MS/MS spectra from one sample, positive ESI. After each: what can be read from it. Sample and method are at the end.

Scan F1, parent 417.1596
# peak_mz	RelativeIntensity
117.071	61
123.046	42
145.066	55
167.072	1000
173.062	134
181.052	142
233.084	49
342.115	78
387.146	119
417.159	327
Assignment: Losses from the precursor: CH2O to 387.146. Fragments with one fitting formula: 117.071 C9H9+. No formula scored well. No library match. Observed at 4.7 min.

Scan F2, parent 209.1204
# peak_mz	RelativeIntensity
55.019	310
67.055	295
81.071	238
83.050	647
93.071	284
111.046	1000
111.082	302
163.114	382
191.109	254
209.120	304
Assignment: Losses from the precursor: H2O to 191.109, CH2O2 to 163.114. Fragments with one fitting formula: 93.071 C7H9+. No formula scored well. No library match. Observed at 4.8 min.

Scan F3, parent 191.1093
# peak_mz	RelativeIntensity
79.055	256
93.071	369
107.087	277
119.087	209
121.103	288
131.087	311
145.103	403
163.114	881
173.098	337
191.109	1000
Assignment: Losses from the precursor: H2O to 173.098, CO to 163.114, CH2O2 to 145.103, C2H4O2 to 131.087. Fragments with one fitting formula: 107.087 C8H11+, 93.071 C7H9+, 79.055 C6H7+. No formula scored well. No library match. Observed at 4.8 min.

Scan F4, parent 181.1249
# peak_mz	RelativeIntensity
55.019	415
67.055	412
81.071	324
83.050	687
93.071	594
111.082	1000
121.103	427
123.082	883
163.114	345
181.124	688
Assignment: Losses from the precursor: H2O to 163.114, C2H4O2 to 121.103. Fragments with one fitting formula: 93.071 C7H9+, 83.050 C5H7O+, 81.071 C6H9+, 67.055 C5H7+, 55.019 C3H3O+. No formula scored well. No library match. Observed at 4.8 min.

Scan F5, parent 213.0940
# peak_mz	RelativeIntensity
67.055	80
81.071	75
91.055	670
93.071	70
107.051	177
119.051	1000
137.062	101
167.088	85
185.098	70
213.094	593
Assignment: Fragments with one fitting formula: 93.071 C7H9+, 91.055 C7H7+, 81.071 C6H9+, 67.055 C5H7+. No formula scored well. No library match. Observed at 4.9 min.

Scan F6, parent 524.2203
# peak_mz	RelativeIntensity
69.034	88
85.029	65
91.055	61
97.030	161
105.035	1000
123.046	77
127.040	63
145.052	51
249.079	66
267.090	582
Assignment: Fragments with one fitting formula: 97.030 C5H5O2+, 91.055 C7H7+, 85.029 C4H5O2+, 69.034 C4H5O+. No formula scored well. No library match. Observed at 4.9 min.

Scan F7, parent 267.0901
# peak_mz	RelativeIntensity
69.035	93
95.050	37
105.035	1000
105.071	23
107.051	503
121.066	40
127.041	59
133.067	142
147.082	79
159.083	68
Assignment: Fragments with one fitting formula: 69.035 C4H5O+. Formula candidates: C11H15N4O2S+ (100% of fragment height). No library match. Observed at 4.9 min.

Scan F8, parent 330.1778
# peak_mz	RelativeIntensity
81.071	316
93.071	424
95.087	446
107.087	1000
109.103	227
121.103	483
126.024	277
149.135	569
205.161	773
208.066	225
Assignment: Fragments with one fitting formula: 109.103 C8H13+, 107.087 C8H11+, 95.087 C7H11+, 93.071 C7H9+, 81.071 C6H9+. No formula scored well. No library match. Observed at 5.0 min.

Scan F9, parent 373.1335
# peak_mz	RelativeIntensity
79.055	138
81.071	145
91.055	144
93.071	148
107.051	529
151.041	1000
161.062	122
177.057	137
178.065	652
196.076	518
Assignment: Fragments with one fitting formula: 93.071 C7H9+, 91.055 C7H7+, 81.071 C6H9+, 79.055 C6H7+. Formula candidates: C18H21N4O3S+ (100% of fragment height). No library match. Observed at 5.0 min.

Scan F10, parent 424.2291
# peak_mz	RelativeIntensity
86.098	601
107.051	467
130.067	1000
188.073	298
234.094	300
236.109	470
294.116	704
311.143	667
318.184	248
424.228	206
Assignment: Fragments with one fitting formula: 107.051 C7H7O+, 86.098 C5H12N+. No formula scored well. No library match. Observed at 5.1 min.

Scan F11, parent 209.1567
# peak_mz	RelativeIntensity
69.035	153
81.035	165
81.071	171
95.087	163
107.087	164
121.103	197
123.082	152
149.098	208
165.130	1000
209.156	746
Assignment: Fragments with one fitting formula: 95.087 C7H11+. No formula scored well. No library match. Observed at 5.1 min.

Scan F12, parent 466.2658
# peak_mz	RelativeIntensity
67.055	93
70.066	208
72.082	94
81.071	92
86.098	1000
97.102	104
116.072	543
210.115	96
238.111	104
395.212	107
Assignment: Fragments with one fitting formula: 97.102 C7H13+, 86.098 C5H12N+, 81.071 C6H9+, 72.082 C4H10N+, 70.066 C4H8N+, 67.055 C5H7+. No formula scored well. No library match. Observed at 5.2 min.

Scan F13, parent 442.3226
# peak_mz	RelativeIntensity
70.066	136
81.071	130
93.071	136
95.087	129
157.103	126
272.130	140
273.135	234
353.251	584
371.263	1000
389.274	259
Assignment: Fragments with one fitting formula: 95.087 C7H11+, 81.071 C6H9+, 70.066 C4H8N+. No formula scored well. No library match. Observed at 5.2 min.

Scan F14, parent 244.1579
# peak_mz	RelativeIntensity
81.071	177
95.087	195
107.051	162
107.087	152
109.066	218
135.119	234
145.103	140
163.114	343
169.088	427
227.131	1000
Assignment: Losses from the precursor: NH3 to 227.131. Fragments with one fitting formula: 95.087 C7H11+, 81.071 C6H9+. No formula scored well. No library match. Observed at 5.2 min.

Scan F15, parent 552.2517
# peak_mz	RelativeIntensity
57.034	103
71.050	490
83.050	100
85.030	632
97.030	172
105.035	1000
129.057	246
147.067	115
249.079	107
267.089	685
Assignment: Fragments with one fitting formula: 97.030 C5H5O2+, 85.030 C4H5O2+, 83.050 C5H7O+, 71.050 C4H7O+, 57.034 C3H5O+. No formula scored well. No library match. Observed at 5.2 min.

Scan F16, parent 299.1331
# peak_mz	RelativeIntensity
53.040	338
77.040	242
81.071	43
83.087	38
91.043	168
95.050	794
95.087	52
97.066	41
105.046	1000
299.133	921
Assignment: Fragments with one fitting formula: 95.087 C7H11+, 95.050 C6H7O+, 77.040 C6H5+, 53.040 C4H5+. No formula scored well. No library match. Observed at 5.2 min.

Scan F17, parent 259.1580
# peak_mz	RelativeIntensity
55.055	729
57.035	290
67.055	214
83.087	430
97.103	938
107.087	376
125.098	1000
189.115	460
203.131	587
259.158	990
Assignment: Fragments with one fitting formula: 97.103 C7H13+, 83.087 C6H11+, 67.055 C5H7+, 57.035 C3H5O+, 55.055 C4H7+. No formula scored well. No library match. Observed at 5.3 min.

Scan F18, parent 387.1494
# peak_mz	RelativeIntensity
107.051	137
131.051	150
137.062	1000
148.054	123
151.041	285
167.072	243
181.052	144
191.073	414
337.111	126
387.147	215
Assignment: Formula candidates: C19H23N4O3S+ (96% of fragment height). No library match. Observed at 5.3 min.

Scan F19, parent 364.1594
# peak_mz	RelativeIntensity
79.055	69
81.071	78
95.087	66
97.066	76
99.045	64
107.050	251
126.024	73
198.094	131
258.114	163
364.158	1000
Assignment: Fragments with one fitting formula: 107.050 C7H7O+, 99.045 C5H7O2+, 97.066 C6H9O+, 95.087 C7H11+, 81.071 C6H9+, 79.055 C6H7+. No formula scored well. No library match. Observed at 5.3 min.

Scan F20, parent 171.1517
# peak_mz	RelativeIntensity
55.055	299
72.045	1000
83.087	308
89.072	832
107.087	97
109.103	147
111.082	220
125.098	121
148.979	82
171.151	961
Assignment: Fragments with one fitting formula: 111.082 C7H11O+, 89.072 C3H9N2O+, 83.087 C6H11+, 72.045 C3H6NO+, 55.055 C4H7+. No formula scored well. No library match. Observed at 5.3 min.

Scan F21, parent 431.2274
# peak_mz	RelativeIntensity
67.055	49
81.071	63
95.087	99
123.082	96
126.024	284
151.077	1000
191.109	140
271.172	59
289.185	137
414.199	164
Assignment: Losses from the precursor: NH3 to 414.199. Fragments with one fitting formula: 95.087 C7H11+, 81.071 C6H9+. No formula scored well. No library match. Observed at 5.4 min.

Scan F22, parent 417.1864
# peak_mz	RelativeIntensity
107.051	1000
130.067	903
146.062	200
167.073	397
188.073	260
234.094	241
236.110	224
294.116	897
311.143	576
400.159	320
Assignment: Losses from the precursor: NH3 to 400.159. No formula scored well. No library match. Observed at 5.4 min.

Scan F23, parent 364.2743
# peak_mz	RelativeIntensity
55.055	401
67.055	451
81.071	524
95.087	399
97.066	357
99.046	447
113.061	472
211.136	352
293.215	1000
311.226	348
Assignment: Fragments with one fitting formula: 97.066 C6H9O+, 95.087 C7H11+, 81.071 C6H9+, 67.055 C5H7+, 55.055 C4H7+. No formula scored well. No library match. Observed at 5.5 min.

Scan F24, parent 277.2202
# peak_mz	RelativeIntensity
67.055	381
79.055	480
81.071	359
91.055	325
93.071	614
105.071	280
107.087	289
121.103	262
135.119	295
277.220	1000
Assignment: Fragments with one fitting formula: 67.055 C5H7+. Formula candidates: C15H33O2S+ (70% of fragment height). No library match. Observed at 5.7 min.

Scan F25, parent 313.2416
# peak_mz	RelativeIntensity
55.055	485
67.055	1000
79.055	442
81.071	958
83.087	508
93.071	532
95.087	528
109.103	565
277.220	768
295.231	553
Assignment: Losses from the precursor: H2O to 295.231, 2 H2O to 277.220. Fragments with one fitting formula: 95.087 C7H11+, 83.087 C6H11+, 81.071 C6H9+, 79.055 C6H7+, 67.055 C5H7+, 55.055 C4H7+. No formula scored well. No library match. Observed at 5.7 min.

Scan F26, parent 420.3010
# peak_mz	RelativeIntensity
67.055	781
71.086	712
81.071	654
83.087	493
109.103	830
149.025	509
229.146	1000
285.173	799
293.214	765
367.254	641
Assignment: Fragments with one fitting formula: 109.103 C8H13+, 83.087 C6H11+, 81.071 C6H9+, 71.086 C5H11+, 67.055 C5H7+. No formula scored well. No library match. Observed at 5.7 min.

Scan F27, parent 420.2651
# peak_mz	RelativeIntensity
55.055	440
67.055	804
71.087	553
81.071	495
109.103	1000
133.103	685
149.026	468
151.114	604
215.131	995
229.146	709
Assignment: Fragments with one fitting formula: 81.071 C6H9+, 71.087 C5H11+, 67.055 C5H7+, 55.055 C4H7+. No formula scored well. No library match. Observed at 5.8 min.

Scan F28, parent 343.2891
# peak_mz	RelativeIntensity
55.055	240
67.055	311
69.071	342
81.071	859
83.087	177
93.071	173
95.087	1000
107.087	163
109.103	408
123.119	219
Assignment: Fragments with one fitting formula: 107.087 C8H11+, 95.087 C7H11+, 93.071 C7H9+, 83.087 C6H11+, 81.071 C6H9+, 69.071 C5H9+, 67.055 C5H7+, 55.055 C4H7+. No formula scored well. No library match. Observed at 5.9 min.

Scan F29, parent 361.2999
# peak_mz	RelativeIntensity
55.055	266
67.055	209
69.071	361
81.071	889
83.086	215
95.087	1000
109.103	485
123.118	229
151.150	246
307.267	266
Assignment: Losses from the precursor: 3 H2O to 307.267. Fragments with one fitting formula: 95.087 C7H11+, 83.086 C6H11+, 81.071 C6H9+, 69.071 C5H9+, 67.055 C5H7+, 55.055 C4H7+. No formula scored well. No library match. Observed at 5.9 min.

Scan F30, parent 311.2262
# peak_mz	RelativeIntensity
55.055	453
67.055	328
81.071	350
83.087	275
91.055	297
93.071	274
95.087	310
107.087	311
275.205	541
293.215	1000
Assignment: Losses from the precursor: H2O to 293.215, 2 H2O to 275.205. Fragments with one fitting formula: 107.087 C8H11+, 95.087 C7H11+, 91.055 C7H7+, 83.087 C6H11+, 81.071 C6H9+, 67.055 C5H7+, 55.055 C4H7+. No formula scored well. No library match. Observed at 5.9 min.

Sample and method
Source: Mus musculus
Acquired on: Q Exactive
Title: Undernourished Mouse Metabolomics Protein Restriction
